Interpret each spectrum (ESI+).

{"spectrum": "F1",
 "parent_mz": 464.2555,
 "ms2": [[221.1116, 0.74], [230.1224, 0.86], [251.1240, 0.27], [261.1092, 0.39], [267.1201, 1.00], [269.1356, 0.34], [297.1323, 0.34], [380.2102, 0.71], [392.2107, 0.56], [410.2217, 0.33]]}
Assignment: Precursor loses 3 H2O to 410.2217. Observed at 2.7 min.

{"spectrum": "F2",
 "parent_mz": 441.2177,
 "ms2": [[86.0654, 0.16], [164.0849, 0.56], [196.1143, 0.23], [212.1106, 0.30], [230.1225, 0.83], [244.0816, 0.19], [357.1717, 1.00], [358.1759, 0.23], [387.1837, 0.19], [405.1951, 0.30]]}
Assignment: Precursor loses 2 H2O to 405.1951, 3 H2O to 387.1837. Observed at 2.7 min.

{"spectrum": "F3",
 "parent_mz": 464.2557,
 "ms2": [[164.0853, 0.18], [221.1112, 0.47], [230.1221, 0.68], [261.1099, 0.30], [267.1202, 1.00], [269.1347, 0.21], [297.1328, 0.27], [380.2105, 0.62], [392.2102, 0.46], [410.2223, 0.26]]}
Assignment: Precursor loses 3 H2O to 410.2223. Observed at 2.7 min.

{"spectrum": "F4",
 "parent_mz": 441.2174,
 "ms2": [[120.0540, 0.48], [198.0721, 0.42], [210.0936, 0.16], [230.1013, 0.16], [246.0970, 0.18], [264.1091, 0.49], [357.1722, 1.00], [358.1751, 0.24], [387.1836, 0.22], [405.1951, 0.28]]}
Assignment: Precursor loses 2 H2O to 405.1951, 3 H2O to 387.1836. Observed at 2.8 min.

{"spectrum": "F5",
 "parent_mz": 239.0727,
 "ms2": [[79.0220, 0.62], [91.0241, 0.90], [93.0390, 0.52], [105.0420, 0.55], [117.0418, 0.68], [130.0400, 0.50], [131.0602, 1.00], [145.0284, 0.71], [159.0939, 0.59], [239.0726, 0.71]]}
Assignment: No annotation. Observed at 2.8 min.

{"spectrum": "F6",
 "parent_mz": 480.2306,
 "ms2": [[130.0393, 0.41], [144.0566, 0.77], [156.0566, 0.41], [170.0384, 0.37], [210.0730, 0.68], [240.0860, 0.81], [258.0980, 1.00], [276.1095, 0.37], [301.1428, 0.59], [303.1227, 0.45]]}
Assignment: By mass alone: 130.0393 C7H4N3+. Observed at 2.8 min.

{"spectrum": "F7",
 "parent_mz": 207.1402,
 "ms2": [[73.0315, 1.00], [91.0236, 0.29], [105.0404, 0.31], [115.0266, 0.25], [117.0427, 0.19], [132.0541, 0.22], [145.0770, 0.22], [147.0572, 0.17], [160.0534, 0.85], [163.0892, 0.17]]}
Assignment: No annotation. Observed at 2.9 min.

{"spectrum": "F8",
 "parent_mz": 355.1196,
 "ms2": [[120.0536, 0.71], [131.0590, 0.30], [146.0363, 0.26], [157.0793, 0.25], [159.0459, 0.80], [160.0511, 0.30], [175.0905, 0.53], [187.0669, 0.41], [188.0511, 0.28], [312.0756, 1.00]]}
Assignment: Unassigned. Observed at 2.9 min.

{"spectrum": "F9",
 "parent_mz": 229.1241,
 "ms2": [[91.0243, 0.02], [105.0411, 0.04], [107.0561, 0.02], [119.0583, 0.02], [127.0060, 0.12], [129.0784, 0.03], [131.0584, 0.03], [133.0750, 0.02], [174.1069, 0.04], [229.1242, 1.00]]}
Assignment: Unknown. Observed at 3.0 min.

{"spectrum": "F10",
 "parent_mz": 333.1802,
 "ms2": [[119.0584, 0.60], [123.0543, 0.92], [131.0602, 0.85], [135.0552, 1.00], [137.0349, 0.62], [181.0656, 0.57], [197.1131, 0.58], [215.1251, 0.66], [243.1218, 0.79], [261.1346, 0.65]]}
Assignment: By mass alone: 131.0602 C8H7N2+. Observed at 3.0 min.

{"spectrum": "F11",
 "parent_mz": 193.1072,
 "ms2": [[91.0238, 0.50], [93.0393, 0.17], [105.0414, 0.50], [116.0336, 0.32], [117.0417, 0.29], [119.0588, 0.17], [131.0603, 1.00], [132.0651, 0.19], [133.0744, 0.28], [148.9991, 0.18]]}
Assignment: By mass alone: 131.0603 C8H7N2+. Observed at 3.2 min.

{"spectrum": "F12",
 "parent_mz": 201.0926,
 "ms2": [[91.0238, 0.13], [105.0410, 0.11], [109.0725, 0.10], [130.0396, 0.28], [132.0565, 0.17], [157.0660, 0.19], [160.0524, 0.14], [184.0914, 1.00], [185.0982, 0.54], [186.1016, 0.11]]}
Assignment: Not annotated. Observed at 3.3 min.

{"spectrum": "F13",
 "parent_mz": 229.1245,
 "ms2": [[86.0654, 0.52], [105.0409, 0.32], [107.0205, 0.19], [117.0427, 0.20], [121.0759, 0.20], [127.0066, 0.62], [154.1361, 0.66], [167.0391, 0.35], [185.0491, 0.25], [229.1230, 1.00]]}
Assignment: Unknown. Observed at 3.3 min.

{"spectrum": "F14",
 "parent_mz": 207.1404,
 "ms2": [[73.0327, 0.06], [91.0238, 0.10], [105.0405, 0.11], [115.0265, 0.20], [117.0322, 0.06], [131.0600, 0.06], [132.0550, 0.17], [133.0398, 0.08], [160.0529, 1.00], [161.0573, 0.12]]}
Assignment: No annotation. Observed at 3.3 min.

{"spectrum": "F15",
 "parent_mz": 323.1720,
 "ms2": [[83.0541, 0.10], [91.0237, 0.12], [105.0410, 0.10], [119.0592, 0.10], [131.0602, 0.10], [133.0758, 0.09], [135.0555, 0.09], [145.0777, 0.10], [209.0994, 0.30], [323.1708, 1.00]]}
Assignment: By mass alone: 133.0758 C8H9N2+, 131.0602 C8H7N2+. Observed at 3.4 min.

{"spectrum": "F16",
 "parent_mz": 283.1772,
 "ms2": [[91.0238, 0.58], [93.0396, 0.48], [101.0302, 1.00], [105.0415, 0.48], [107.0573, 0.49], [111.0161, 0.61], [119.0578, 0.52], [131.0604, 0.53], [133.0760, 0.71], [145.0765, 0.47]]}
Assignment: By mass alone: 145.0765 C9H9N2+, 133.0760 C8H9N2+, 131.0604 C8H7N2+. Observed at 3.4 min.

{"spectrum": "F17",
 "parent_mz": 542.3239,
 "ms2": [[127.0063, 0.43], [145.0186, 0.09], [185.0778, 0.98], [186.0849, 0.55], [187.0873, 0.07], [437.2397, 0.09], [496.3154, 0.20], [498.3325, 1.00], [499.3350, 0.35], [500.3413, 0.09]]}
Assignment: Precursor loses CO2 to 498.3325, CH2O2 to 496.3154. Observed at 3.4 min.

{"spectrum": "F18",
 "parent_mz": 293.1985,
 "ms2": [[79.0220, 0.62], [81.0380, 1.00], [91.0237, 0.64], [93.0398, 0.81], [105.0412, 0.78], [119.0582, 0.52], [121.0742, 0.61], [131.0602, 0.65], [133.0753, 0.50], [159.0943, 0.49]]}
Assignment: By mass alone: 133.0753 C8H9N2+, 131.0602 C8H7N2+. Observed at 3.4 min.

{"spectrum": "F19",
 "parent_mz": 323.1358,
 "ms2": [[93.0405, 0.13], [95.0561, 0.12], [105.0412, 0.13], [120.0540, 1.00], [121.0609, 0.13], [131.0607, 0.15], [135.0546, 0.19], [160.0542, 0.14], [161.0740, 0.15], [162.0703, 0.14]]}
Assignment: By mass alone: 131.0607 C8H7N2+. Observed at 3.4 min.

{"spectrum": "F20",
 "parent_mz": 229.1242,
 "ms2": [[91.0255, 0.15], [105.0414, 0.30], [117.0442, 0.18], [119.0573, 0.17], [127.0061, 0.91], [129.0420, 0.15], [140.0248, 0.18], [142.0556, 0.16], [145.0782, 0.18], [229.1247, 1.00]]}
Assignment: Unassigned. Observed at 3.5 min.

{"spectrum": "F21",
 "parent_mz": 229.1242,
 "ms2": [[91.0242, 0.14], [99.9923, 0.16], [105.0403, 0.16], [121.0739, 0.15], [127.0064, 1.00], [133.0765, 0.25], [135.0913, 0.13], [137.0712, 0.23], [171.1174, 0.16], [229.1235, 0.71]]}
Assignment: By mass alone: 171.1174 C13H15+. Observed at 3.6 min.

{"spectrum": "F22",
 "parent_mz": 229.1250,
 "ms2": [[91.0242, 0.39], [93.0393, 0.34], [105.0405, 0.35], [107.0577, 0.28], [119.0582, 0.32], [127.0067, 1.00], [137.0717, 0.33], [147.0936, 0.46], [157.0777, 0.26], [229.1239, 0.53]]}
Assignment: Unassigned. Observed at 3.6 min.

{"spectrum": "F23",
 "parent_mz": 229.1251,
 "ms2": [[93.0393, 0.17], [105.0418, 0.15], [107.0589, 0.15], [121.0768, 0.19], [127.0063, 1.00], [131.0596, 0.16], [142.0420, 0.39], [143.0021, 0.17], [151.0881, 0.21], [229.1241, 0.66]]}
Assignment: Not annotated. Observed at 3.6 min.

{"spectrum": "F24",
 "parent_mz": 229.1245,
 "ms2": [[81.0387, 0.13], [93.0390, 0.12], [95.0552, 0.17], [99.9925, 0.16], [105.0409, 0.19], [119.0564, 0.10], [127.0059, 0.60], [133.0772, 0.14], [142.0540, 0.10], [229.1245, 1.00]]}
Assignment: Unknown. Observed at 3.8 min.

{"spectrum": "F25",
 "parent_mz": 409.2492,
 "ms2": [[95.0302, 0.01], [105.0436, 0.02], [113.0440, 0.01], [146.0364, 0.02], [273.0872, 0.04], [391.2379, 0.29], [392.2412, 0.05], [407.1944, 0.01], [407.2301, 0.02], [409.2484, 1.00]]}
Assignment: Ion formula probably C25H33N2O3+. Observed at 4.0 min.
Peak formulas, by exact mass: 409.2484 = C25H33N2O3+ (precursor) | 391.2379 = C25H31N2O2+ (H2O lost)

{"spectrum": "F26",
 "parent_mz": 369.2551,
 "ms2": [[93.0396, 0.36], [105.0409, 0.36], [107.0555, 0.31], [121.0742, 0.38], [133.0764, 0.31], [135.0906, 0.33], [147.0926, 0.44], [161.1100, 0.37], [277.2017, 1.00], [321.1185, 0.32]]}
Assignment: By mass alone: 133.0764 C8H9N2+. Observed at 4.0 min.

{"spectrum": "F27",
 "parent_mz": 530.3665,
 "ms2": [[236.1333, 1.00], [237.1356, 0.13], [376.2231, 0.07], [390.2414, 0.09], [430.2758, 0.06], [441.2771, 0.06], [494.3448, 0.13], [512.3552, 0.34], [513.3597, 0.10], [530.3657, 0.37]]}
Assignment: Precursor loses H2O to 512.3552, 2 H2O to 494.3448. Observed at 4.0 min.

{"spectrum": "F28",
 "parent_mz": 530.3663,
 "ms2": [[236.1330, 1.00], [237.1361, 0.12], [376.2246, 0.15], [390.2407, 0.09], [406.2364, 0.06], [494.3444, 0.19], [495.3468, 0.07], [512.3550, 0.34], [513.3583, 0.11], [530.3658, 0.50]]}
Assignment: Precursor loses H2O to 512.3550, 2 H2O to 494.3444. Observed at 4.1 min.

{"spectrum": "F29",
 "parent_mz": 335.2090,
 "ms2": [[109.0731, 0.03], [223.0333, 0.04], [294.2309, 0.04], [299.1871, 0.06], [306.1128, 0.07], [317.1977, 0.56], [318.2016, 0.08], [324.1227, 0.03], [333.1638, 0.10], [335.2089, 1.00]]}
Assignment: Ranked ion formulas (unconfirmed): C17H27N4O3+, score 0.15. Precursor loses H2O to 317.1977. Observed at 4.1 min.

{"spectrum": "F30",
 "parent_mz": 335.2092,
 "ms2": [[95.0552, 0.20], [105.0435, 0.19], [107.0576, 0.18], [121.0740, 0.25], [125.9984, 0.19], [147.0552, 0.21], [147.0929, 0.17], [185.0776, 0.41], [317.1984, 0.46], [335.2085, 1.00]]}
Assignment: Precursor loses H2O to 317.1984. Observed at 4.2 min.

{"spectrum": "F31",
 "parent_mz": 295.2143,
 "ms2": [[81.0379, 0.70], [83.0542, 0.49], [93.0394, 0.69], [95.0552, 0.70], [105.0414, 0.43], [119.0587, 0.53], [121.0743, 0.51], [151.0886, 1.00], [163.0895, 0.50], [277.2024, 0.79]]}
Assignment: Precursor loses H2O to 277.2024. Observed at 4.2 min.

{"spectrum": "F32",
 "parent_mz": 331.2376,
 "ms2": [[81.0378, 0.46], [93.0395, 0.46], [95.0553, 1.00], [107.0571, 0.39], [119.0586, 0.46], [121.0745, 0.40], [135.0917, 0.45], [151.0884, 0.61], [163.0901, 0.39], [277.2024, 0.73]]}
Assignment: By mass alone: 135.0917 C8H11N2+. Observed at 4.2 min.

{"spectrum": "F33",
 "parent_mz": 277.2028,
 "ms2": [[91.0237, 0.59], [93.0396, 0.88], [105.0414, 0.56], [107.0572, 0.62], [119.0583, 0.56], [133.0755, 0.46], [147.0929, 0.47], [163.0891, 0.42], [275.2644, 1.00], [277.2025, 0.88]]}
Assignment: By mass alone: 133.0755 C8H9N2+. Observed at 4.2 min.

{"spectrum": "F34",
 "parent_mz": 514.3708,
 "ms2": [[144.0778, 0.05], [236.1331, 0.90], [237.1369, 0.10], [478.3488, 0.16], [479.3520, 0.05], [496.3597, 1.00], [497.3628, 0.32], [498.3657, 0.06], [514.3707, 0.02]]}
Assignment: Precursor loses H2O to 496.3597, 2 H2O to 478.3488. Observed at 4.3 min.

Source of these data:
Organism or sample type: Amanita porphyria
Mass spectrometer: impact HD
Run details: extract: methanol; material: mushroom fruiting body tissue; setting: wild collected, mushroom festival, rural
Title: Mount Pisgah Mushrooms 2019 Samples
MassIVE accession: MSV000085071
